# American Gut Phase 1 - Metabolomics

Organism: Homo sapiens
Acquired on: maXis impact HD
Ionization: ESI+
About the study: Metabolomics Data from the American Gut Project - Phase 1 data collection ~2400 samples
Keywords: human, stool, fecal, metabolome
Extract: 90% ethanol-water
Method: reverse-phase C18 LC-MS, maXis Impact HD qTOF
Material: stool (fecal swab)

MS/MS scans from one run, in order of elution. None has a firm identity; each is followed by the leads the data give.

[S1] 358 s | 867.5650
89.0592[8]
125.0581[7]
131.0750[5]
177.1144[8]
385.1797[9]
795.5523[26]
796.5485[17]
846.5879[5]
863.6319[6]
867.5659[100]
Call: Low-mass fragments fit 89.0592 C4H9O2+.

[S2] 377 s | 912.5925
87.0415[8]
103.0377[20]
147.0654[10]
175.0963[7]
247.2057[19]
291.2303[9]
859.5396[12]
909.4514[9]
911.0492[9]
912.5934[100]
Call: Unknown.

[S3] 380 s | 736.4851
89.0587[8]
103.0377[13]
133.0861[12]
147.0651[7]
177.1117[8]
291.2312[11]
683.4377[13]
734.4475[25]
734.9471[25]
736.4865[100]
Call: C37H70NO13+; most likely C37H66O13 as [M+NH4]+. No structure assigned.

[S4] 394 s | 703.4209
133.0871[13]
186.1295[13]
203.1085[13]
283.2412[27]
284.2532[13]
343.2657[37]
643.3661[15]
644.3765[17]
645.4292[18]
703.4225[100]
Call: Not annotated.

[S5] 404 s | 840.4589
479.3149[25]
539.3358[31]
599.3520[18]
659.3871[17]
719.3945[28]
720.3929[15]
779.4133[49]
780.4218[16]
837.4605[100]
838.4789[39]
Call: Unassigned.

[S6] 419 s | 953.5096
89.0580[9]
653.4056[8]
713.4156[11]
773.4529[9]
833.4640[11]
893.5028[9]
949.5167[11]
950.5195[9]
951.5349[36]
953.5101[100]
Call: Best ion formula, uncertain: C47H78NaO18+. This scan alone may not settle the call.

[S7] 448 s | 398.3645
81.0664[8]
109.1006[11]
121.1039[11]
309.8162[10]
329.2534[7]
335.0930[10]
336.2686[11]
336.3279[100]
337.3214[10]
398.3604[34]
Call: Best ion formula, uncertain: C24H48NO3+. This scan alone may not settle the call.

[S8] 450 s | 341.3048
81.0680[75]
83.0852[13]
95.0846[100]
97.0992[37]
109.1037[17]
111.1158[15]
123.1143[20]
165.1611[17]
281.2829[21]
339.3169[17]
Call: Composition C21H41O3+; not identified further. This scan alone may not settle the call. Much of the strong signal is not assigned to this ion.

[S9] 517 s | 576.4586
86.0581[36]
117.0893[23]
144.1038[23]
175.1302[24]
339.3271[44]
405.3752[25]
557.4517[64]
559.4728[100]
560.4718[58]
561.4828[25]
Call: Unknown.

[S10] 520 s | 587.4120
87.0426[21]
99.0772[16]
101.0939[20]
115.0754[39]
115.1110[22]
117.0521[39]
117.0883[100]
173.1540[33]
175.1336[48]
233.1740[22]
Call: Low-mass fragments fit 173.1540 C10H21O2+, 115.0754 C6H11O2+.

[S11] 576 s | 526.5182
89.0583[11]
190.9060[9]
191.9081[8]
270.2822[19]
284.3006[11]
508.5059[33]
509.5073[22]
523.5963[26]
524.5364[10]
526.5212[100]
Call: Best ion formula, uncertain: C33H68NO3+.

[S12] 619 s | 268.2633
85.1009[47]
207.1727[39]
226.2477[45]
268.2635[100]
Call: Composition C17H34NO+; not identified further.
